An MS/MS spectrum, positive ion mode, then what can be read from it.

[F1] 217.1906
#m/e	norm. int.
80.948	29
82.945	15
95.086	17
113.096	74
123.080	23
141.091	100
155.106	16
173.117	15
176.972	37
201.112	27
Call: Best ion formula, uncertain: C11H25N2O2+. Another ion of the same compound would help confirm this. Much of the strong signal is not assigned to this ion. Eluted at 3.3 min.

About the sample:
Organism: Homo sapiens
Acquired on: Q Exactive
Study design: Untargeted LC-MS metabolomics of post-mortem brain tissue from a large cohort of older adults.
Material: brain tissue
Project: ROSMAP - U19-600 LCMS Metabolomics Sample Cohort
